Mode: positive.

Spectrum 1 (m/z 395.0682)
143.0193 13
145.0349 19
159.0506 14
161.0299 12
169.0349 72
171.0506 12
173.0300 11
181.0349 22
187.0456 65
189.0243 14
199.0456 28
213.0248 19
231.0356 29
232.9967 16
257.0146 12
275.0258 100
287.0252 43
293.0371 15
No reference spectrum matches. Tentative formulas, best first: C14H16N2NaO10+ 0.17. RT 0.3 min.

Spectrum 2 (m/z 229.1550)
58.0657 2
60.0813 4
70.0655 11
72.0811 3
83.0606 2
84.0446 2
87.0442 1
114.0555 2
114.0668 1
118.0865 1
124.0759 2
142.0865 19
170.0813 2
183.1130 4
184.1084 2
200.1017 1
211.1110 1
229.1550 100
Tentatively Tmap, CC(C(=O)N1CCCC1C(=O)[O-])[N+](C)(C)C (C11H21N2O3, [M]+). Likely class: Carboxylic acids and derivatives. RT 0.3 min.
Annotated peaks: 58.0657 C3H8N+ loss of C8H13NO3 | 60.0813 C3H10N+ loss of C8H11NO3 | 70.0655 C4H8N+ loss of C7H13NO3 | 72.0811 C4H10N+ loss of C7H11NO3 | 83.0606 C4H7N2+ loss of C7H14O3 | 84.0446 C4H6NO+ loss of C7H15NO2 | 87.0442 C4H7O2+ loss of C7H14N2O | 114.0555 C5H8NO2+ loss of C6H13NO | 118.0865 C5H12NO2+ loss of C6H9NO | 124.0759 C7H10NO+ loss of C4H11NO2 | 142.0865 C7H12NO2+ loss of C4H9NO | 170.0813 C8H12NO3+ loss of C3H9N | 183.1130 C9H15N2O2+ loss of C2H6O | 229.1550 C11H21N2O3+ precursor
Ranked candidates for C11H20N2O3 [M]+: Tmap, CC(C(=O)N1CCCC1C(=O)[O-])[N+](C)(C)C: 67% | not listed: 33%

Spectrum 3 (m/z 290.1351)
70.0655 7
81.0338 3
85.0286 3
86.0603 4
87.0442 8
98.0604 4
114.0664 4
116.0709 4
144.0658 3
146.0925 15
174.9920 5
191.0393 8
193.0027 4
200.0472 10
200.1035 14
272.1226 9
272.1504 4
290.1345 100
Composition C11H20N3O6+; not identified further. A better scan would help confirm this. RT 0.3 min.
Annotated peaks: 70.0655 C4H8N+ | 81.0338 C5H5O+ | 85.0286 C4H5O2+ | 86.0603 C4H8NO+ | 87.0442 C4H7O2+ | 98.0604 C5H8NO+ loss of C6H12N2O5 | 114.0664 C4H8N3O+ loss of C7H12O5 | 116.0709 C5H10NO2+ loss of C6H10N2O4 | 144.0658 C6H10NO3+ loss of C5H10N2O3 | 146.0925 C5H12N3O2+ loss of C6H8O4 | 200.1035 C8H14N3O3+ loss of C3H6O3 | 290.1345 C11H20N3O6+ precursor

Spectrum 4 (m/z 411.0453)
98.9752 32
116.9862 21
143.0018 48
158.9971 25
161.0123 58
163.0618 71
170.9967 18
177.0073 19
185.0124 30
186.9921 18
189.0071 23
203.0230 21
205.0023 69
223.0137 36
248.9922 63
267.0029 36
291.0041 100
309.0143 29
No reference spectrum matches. Tentative formulas, best first: C11H15N4O11S+ 0.32. Precursor loses C6H10O5 to 248.9922. RT 0.3 min.

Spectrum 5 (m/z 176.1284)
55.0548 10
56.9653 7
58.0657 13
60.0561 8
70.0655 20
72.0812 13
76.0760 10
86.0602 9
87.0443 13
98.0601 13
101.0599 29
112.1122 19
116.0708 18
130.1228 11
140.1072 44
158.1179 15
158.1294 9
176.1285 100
Tentatively 5-(2-hydroxypropylamino)pentanoic acid, CC(O)CNCCCCC(=O)O (C8H17NO3, [M+H]+). RT 0.3 min.
Annotated peaks: 55.0548 C4H7+ loss of C4H11NO3 | 58.0657 C3H8N+ loss of C5H10O3 | 70.0655 C4H8N+ loss of C4H10O3 | 72.0812 C4H10N+ loss of C4H8O3 | 76.0760 C3H10NO+ loss of C5H8O2 | 86.0602 C4H8NO+ loss of C4H10O2 | 87.0443 C4H7O2+ loss of C4H11NO | 98.0601 C5H8NO+ loss of C3H10O2 | 101.0599 C5H9O2+ loss of C3H9NO | 112.1122 C7H14N+ loss of CH2O2 + H2O | 116.0708 C5H10NO2+ loss of C3H8O | 130.1228 C7H16NO+ loss of CH2O2 | 140.1072 C8H14NO+ loss of 2 H2O | 158.1179 C8H16NO2+ loss of H2O | 176.1285 C8H18NO3+ precursor
Ranked candidates for C8H17NO3 [M+H]+: 5-(2-hydroxypropylamino)pentanoic acid, CC(O)CNCCCCC(=O)O: 58% | 5-(3-hydroxypropylamino)pentanoic acid, O=C(O)CCCCNCCCO: 9% | not listed: 33%

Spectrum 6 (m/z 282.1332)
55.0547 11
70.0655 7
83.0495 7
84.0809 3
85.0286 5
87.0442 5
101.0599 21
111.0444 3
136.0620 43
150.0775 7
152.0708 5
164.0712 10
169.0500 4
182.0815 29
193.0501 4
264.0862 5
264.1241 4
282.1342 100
Tentative composition C14H20NO5+. Another ion of the same compound would help confirm this. RT 0.4 min.
Annotated peaks: 55.0547 C4H7+ | 70.0655 C4H8N+ | 83.0495 C5H7O+ loss of C9H13NO4 | 84.0809 C5H10N+ loss of C9H10O5 | 85.0286 C4H5O2+ loss of C10H15NO3 | 87.0442 C4H7O2+ loss of C10H13NO3 | 101.0599 C5H9O2+ loss of C9H11NO3 | 111.0444 C6H7O2+ loss of C8H13NO3 | 152.0708 C8H10NO2+ loss of C6H10O3 | 164.0712 C9H10NO2+ loss of C5H10O3 | 169.0500 C8H9O4+ loss of C6H11NO | 182.0815 C9H12NO3+ loss of C5H8O2 | 193.0501 C10H9O4+ loss of C4H11NO | 264.1241 C14H18NO4+ loss of H2O | 282.1342 C14H20NO5+ precursor

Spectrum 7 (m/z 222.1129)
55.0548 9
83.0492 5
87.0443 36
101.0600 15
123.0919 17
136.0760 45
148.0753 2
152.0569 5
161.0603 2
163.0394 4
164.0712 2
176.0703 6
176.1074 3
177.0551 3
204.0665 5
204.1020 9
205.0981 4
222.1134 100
Tentative composition C12H16NO3+. RT 0.4 min.
Annotated peaks: 55.0548 C4H7+ loss of C8H9NO3 | 83.0492 C5H7O+ loss of C7H9NO2 | 87.0443 C4H7O2+ loss of C8H9NO | 101.0600 C5H9O2+ loss of C7H7NO | 136.0760 C8H10NO+ loss of C4H6O2 | 163.0394 C9H7O3+ loss of C3H9N | 176.0703 C10H10NO2+ loss of C2H6O | 176.1074 C11H14NO+ loss of CH2O2 | 177.0551 C10H9O3+ loss of C2H7N | 204.1020 C12H14NO2+ loss of H2O | 222.1134 C12H16NO3+ precursor

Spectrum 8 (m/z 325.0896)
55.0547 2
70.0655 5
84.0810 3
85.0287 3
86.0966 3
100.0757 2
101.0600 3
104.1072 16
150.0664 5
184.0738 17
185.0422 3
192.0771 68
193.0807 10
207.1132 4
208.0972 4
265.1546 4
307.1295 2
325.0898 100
Tentative composition C13H18NaO8+. A better scan would help confirm this. RT 0.4 min.

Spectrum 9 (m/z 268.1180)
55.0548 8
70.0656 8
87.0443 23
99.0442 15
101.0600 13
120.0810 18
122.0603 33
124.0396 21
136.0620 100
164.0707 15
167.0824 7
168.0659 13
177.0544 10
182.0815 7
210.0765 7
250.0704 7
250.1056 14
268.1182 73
Composition C13H18NO5+; not identified further. Another ion of the same compound would help confirm this. RT 0.4 min.
Annotated peaks: 55.0548 C4H7+ | 70.0656 C4H8N+ loss of C9H10O5 | 87.0443 C4H7O2+ loss of C9H11NO3 | 99.0442 C5H7O2+ loss of C8H11NO3 | 101.0600 C5H9O2+ loss of C8H9NO3 | 120.0810 C8H10N+ loss of C5H8O5 | 122.0603 C7H8NO+ loss of C6H10O4 | 124.0396 C6H6NO2+ loss of C7H12O3 | 164.0707 C9H10NO2+ loss of C4H8O3 | 168.0659 C8H10NO3+ loss of C5H8O2 | 177.0544 C10H9O3+ loss of C3H9NO2 | 182.0815 C9H12NO3+ loss of C4H6O2 | 210.0765 C10H12NO4+ loss of C3H6O | 268.1182 C13H18NO5+ precursor

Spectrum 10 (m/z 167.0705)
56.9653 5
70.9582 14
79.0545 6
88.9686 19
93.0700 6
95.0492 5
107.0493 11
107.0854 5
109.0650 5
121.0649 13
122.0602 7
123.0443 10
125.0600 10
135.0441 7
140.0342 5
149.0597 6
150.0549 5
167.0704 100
Likely formula C9H10O3 ([M+H]+, ion C9H11O3+). RT 0.4 min.
Annotated peaks: 79.0545 C6H7+ loss of C3H4O3 | 93.0700 C7H9+ loss of C2H2O3 | 95.0492 C6H7O+ loss of C3H4O2 | 107.0493 C7H7O+ loss of C2H4O2 | 109.0650 C7H9O+ loss of C2H2O2 | 121.0649 C8H9O+ loss of CH2O2 | 123.0443 C7H7O2+ loss of C2H4O | 125.0600 C7H9O2+ loss of C2H2O | 135.0441 C8H7O2+ loss of CH4O | 149.0597 C9H9O2+ loss of H2O | 167.0704 C9H11O3+ precursor
Ranked candidates for C9H10O3 [M+H]+: Homovanillin, COc1cc(CC=O)ccc1O: 6% | 2-methoxy-3,5-dimethylcyclohexa-2,5-diene-1,4-dione, COC1=C(C)C(=O)C(C)=CC1=O: 4% | not listed: 90%

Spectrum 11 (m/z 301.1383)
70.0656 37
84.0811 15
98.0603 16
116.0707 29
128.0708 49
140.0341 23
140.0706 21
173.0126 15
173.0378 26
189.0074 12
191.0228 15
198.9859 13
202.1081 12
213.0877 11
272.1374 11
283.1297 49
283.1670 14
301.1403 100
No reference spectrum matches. Tentative formulas, best first: C13H21N2O6+ 0.68. Top candidate: [M+H]+ of C13H20N2O6. Assuming C13H21N2O6+: main product ions: 283.1297 C13H19N2O5+, 213.0877 C9H13N2O4+, 202.1081 C9H16NO4+, 140.0706 C7H10NO2+, 140.0341 C6H6NO3+, 128.0708 C6H10NO2+, 116.0707 C5H10NO2+, 98.0603 C5H8NO+, 84.0811 C5H10N+, 70.0656 C4H8N+. Precursor loses C8H13NO5 to 98.0603. RT 0.4 min.

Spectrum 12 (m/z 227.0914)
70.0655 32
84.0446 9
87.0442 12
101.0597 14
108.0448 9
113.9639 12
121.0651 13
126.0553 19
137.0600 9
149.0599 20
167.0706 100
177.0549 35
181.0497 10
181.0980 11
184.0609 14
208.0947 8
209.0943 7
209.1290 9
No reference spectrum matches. No formula scored well. Precursor loses C2H6O to 181.0497, C2H4O2 to 167.0706. Low-mass fragments fit 121.0651 C8H9O+, 108.0448 C6H6NO+, 101.0597 C5H9O2+, 87.0442 C4H7O2+, 84.0446 C4H6NO+, 70.0655 C4H8N+. Commonly read as 70.0655 (proline immonium), though other structures fit. RT 0.5 min.

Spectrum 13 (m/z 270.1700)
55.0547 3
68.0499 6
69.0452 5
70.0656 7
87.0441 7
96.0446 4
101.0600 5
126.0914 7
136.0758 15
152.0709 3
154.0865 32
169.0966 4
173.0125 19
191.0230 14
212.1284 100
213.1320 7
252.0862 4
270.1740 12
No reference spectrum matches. Tentative formulas, best first: C14H24NO4+ 0.30. Low-mass fragments fit 154.0865 C8H12NO2+, 136.0758 C8H10NO+, 126.0914 C7H12NO+, 101.0600 C5H9O2+, 87.0441 C4H7O2+, 70.0656 C4H8N+, 68.0499 C4H6N+. RT 0.5 min.

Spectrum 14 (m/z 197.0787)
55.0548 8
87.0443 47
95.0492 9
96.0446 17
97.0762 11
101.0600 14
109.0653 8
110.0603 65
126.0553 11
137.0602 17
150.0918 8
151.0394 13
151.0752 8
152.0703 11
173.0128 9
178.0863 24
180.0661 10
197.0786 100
Composition C8H14NaO4+; not identified further. Another ion of the same compound would help confirm this. RT 0.5 min.

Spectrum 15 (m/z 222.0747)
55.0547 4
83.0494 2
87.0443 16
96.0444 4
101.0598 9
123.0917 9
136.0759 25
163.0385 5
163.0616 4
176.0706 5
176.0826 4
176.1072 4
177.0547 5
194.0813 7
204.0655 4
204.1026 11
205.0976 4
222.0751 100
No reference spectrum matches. No formula scored well. Precursor loses H2O to 204.0655, CH3NO to 177.0547, CH2O2 to 176.0706. Low-mass fragments fit 136.0759 C8H10NO+, 101.0598 C5H9O2+, 96.0444 C5H6NO+, 87.0443 C4H7O2+, 83.0494 C5H7O+, 55.0547 C4H7+. Commonly read as 136.0759 (tyrosine immonium), though other structures fit. RT 0.5 min.

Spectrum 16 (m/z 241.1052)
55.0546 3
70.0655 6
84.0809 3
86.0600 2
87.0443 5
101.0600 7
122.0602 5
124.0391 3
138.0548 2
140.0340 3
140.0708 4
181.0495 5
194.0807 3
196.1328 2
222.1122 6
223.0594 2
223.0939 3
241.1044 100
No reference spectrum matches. No formula scored well. Precursor loses H2O to 223.0939. Low-mass fragments fit 122.0602 C7H8NO+, 101.0600 C5H9O2+, 87.0443 C4H7O2+, 86.0600 C4H8NO+, 84.0809 C5H10N+, 70.0655 C4H8N+, 55.0546 C4H7+. Commonly read as 84.0809 (lysine or pipecolate immonium), 70.0655 (proline immonium), though other structures fit. RT 0.5 min.

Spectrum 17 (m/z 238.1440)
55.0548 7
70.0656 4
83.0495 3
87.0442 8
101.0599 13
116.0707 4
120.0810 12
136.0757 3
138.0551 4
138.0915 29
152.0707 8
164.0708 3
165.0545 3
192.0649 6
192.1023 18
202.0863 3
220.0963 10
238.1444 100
Likely formula C13H19NO3 ([M+H]+, ion C13H20NO3+). RT 0.5 min.
Annotated peaks: 55.0548 C4H7+ loss of C9H13NO3 | 70.0656 C4H8N+ loss of C9H12O3 | 83.0495 C5H7O+ loss of C8H13NO2 | 87.0442 C4H7O2+ loss of C9H13NO | 101.0599 C5H9O2+ loss of C8H11NO | 116.0707 C5H10NO2+ loss of C8H10O | 120.0810 C8H10N+ loss of C5H10O3 | 136.0757 C8H10NO+ loss of C5H10O2 | 138.0551 C7H8NO2+ loss of C6H12O | 138.0915 C8H12NO+ loss of C5H8O2 | 152.0707 C8H10NO2+ loss of C5H10O | 164.0708 C9H10NO2+ loss of C4H10O | 165.0545 C9H9O3+ loss of C4H11N | 192.1023 C11H14NO2+ loss of C2H6O | 238.1444 C13H20NO3+ precursor
Ranked candidates for C13H19NO3 [M+H]+: 7-Angelylretronecine, CC=C(C)C(=O)OC1CCN2CC=C(CO)C12: 28% | CC=C(C)C(=O)OCC1=CCC2CCC(O)N12: 6% | CC=C(C)C(=O)OCC1=CCN2CC(O)CC12: 4% | not listed: 62%

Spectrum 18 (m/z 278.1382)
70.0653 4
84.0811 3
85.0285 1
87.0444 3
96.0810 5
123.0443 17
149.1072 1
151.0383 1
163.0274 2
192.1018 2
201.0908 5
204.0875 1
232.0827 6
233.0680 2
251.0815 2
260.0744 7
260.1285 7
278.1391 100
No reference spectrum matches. No formula scored well. Precursor loses H2O to 260.1285. Low-mass fragments fit 149.1072 C9H13N2+, 123.0443 C7H7O2+, 96.0810 C6H10N+, 87.0444 C4H7O2+, 85.0285 C4H5O2+, 84.0811 C5H10N+, 70.0653 C4H8N+. Commonly read as 84.0811 (lysine or pipecolate immonium), 70.0653 (proline immonium), though other structures fit. RT 0.5 min.

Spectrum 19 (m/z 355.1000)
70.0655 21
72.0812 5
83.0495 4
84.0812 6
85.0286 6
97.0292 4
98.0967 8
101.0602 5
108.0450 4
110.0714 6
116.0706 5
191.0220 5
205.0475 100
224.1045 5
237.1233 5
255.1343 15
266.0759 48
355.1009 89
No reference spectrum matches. Tentative formulas, best first: C12H15N6O7+ 0.32. Low-mass fragments fit 110.0714 C5H8N3+, 98.0967 C6H12N+, 85.0286 C4H5O2+, 84.0812 C5H10N+, 70.0655 C4H8N+. Commonly read as 70.0655 (proline immonium), though other structures fit. RT 0.5 min.

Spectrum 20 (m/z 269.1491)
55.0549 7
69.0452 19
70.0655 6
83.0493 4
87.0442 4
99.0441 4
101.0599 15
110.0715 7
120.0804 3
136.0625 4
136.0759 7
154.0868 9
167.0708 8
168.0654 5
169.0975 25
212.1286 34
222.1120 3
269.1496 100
Tentative composition C13H21N2O4+. Another ion of the same compound would help confirm this. RT 0.5 min.
Annotated peaks: 55.0549 C4H7+ | 69.0452 C3H5N2+ | 70.0655 C4H8N+ loss of C9H13NO4 | 83.0493 C5H7O+ loss of C8H14N2O3 | 87.0442 C4H7O2+ loss of C9H14N2O2 | 99.0441 C5H7O2+ loss of C8H14N2O2 | 101.0599 C5H9O2+ loss of C8H12N2O2 | 120.0804 C8H10N+ loss of C5H11NO4 | 136.0625 C7H8N2O+• | 136.0759 C8H10NO+ loss of C5H11NO3 | 154.0868 C8H12NO2+ loss of C5H9NO2 | 167.0708 C9H11O3+ loss of C4H10N2O | 168.0654 C8H10NO3+ loss of C5H11NO | 169.0975 C8H13N2O2+ loss of C5H8O2 | 212.1286 C11H18NO3+ loss of C2H3NO | 222.1120 C12H16NO3+ loss of CH5NO | 269.1496 C13H21N2O4+ precursor

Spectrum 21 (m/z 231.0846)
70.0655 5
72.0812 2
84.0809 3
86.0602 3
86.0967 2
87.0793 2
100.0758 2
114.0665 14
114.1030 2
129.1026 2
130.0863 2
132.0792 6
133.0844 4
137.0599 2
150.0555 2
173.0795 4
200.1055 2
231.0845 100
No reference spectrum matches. No formula scored well. Low-mass fragments fit 114.0665 C4H8N3O+, 100.0758 C5H10NO+, 86.0602 C4H8NO+, 84.0809 C5H10N+, 72.0812 C4H10N+, 70.0655 C4H8N+. Commonly read as 84.0809 (lysine or pipecolate immonium), 70.0655 (proline immonium), though other structures fit. RT 0.5 min.

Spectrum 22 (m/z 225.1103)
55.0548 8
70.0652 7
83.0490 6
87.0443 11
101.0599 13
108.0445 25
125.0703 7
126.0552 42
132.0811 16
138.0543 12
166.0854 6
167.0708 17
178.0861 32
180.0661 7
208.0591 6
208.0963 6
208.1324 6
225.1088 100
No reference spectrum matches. No formula scored well. Low-mass fragments fit 167.0708 C9H11O3+, 132.0811 C9H10N+, 101.0599 C5H9O2+, 87.0443 C4H7O2+, 70.0652 C4H8N+, 55.0548 C4H7+. Commonly read as 70.0652 (proline immonium), though other structures fit. RT 0.5 min.

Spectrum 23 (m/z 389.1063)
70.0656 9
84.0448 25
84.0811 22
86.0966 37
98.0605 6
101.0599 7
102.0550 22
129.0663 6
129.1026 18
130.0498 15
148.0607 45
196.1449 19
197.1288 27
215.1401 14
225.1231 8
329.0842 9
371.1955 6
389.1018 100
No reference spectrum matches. No formula scored well. Low-mass fragments fit 148.0607 C5H10NO4+, 130.0498 C5H8NO3+, 129.1026 C6H13N2O+, 129.0663 C5H9N2O2+, 102.0550 C4H8NO2+, 101.0599 C5H9O2+, 98.0605 C5H8NO+, 86.0966 C5H12N+, 84.0811 C5H10N+, 84.0448 C4H6NO+, 70.0656 C4H8N+. Commonly read as 86.0966 (leucine or isoleucine immonium), 84.0811 (lysine or pipecolate immonium), 84.0448 (glutamate or glutamine fragment), though other structures fit. RT 0.5 min.

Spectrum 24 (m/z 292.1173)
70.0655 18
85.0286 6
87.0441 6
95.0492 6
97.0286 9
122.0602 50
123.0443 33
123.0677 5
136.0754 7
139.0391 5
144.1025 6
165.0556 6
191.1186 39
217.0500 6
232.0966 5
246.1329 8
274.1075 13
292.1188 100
Composition C15H18NO5+; not identified further. A better scan would help confirm this. RT 0.5 min.
Annotated peaks: 70.0655 C4H8N+ | 85.0286 C4H5O2+ | 87.0441 C4H7O2+ | 95.0492 C6H7O+ loss of C9H11NO4 | 97.0286 C5H5O2+ loss of C10H13NO3 | 122.0602 C7H8NO+ loss of C8H10O4 | 123.0443 C7H7O2+ loss of C8H11NO3 | 123.0677 C7H9NO+• | 136.0754 C8H10NO+ loss of C7H8O4 | 139.0391 C7H7O3+ loss of C8H11NO2 | 144.1025 C7H14NO2+ loss of C8H4O3 | 165.0556 C9H9O3+ loss of C6H9NO2 | 217.0500 C12H9O4+ loss of C3H9NO | 232.0966 C13H14NO3+ loss of C2H4O2 | 274.1075 C15H16NO4+ loss of H2O | 292.1188 C15H18NO5+ precursor

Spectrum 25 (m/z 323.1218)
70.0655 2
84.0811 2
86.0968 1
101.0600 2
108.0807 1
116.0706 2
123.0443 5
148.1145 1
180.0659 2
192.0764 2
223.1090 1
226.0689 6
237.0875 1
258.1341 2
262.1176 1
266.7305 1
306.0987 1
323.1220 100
Tentative composition C13H20N2NaO6+. Another ion of the same compound would help confirm this. RT 0.5 min.
Annotated peaks: 70.0655 C4H8N+ | 84.0811 C5H10N+ | 86.0968 C5H12N+ | 101.0600 C5H9O2+ | 108.0807 C7H10N+ | 116.0706 C5H10NO2+ | 123.0443 C7H7O2+ | 180.0659 C9H10NO3+ loss of C4H10NNaO3 | 223.1090 C11H15N2O3+ loss of C2H5NaO3 | 226.0689 C8H13NNaO5+ loss of C5H7NO | 237.0875 C11H13N2O4+ loss of C2H7NaO2 | 258.1341 C12H20NO5+ loss of CNNaO | 323.1220 C13H20N2NaO6+ precursor

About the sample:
Species: Homo sapiens
Instrument: Q Exactive
Preparation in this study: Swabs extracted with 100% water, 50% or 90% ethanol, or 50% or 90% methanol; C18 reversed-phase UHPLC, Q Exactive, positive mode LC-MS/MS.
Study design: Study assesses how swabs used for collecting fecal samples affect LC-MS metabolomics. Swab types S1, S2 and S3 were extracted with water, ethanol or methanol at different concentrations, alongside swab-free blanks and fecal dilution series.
Swab type: S2
Material: feces
Method: C18 RP-UHPLC Q Exactive positive
Extract: 90% ethanol
Data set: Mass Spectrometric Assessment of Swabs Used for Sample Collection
Keywords: Swab, metabolomics, GNPS, feces
Repository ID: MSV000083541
